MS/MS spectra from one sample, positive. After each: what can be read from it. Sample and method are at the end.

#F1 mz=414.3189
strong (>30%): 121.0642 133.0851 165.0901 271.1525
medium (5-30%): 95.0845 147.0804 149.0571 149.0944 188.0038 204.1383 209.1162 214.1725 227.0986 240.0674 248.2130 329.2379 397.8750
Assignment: Small ions: 133.0851 C6H13O3+, 121.0642 C8H9O+, 95.0845 C7H11+. Often a marker: 133.0851 (polyethylene glycol unit); isomers are possible. No formula scored well. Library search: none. Retention time: 17.3 min.

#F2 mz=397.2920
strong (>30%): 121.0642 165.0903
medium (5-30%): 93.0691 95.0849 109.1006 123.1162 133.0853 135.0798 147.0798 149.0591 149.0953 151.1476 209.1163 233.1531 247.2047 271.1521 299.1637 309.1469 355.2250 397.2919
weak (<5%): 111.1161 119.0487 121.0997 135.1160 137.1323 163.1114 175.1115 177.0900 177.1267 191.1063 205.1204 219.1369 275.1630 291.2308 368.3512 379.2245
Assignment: Small ions: 151.1476 C11H19+, 149.0953 C10H13O+, 135.0798 C9H11O+, 133.0853 C6H13O3+, 123.1162 C9H15+, 121.0642 C8H9O+, 109.1006 C8H13+, 95.0849 C7H11+, 93.0691 C7H9+. Often a marker: 133.0853 (polyethylene glycol unit); isomers are possible. No formula scored well. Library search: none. Retention time: 17.6 min.

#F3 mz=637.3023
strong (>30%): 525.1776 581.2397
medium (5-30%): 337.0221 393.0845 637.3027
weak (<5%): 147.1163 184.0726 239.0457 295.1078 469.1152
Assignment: No formula scored well. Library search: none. Retention time: 17.7 min.

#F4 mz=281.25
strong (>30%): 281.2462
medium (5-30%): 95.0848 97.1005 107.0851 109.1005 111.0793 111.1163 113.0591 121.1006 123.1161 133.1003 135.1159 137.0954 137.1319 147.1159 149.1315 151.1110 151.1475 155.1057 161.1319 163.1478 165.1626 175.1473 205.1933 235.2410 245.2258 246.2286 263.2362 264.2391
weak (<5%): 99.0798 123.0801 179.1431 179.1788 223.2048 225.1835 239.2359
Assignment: No formula scored well. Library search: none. Retention time: 17.7 min.

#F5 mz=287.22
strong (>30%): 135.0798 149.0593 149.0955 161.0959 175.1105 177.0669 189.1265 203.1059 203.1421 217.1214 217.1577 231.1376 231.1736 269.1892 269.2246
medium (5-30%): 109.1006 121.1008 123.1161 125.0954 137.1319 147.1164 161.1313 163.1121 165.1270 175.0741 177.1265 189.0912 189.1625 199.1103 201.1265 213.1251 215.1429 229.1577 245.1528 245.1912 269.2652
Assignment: Small ions: 137.1319 C10H17+, 125.0954 C8H13O+, 123.1161 C9H15+, 109.1006 C8H13+. No formula scored well. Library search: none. Retention time: 17.9 min.

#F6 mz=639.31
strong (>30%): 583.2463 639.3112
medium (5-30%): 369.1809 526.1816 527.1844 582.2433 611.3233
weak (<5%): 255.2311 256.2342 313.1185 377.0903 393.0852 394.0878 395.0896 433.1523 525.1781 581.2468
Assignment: No formula scored well. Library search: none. Retention time: 18.1 min.

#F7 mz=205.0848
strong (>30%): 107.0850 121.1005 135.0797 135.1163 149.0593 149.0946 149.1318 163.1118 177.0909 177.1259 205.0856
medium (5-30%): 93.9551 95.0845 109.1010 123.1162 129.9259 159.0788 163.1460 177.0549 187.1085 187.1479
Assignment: Small ions: 135.0797 C9H11O+, 121.1005 C9H13+, 109.1010 C8H13+, 107.0850 C8H11+, 95.0845 C7H11+. No formula scored well. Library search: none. Retention time: 18.2 min.

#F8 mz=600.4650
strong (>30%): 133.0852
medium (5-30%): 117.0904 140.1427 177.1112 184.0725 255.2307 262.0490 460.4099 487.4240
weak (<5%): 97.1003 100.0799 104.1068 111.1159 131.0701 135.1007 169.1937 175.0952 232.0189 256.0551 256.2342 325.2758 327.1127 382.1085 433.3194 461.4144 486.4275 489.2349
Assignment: Small ions: 140.1427 C9H18N+, 133.0852 C6H13O3+, 117.0904 C6H13O2+. Often a marker: 133.0852 (polyethylene glycol unit); isomers are possible. No formula scored well. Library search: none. Retention time: 18.2 min.

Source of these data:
Species: Homo sapiens
Instrument: LTQ Orbitrap Velos
Study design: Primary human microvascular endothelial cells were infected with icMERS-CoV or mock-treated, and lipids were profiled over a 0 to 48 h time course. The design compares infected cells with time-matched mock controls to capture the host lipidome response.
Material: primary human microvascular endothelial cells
Method: lipidomics, positive mode, HSS T3 column, LTQ Orbitrap Velos
Extract: MPLEx chloroform phase (lipids)
Time: 0 h
Treatment: mock infection
Project: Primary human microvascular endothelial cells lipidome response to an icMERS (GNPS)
Keywords: omics, lipidomics, MERS-CoV
Accession: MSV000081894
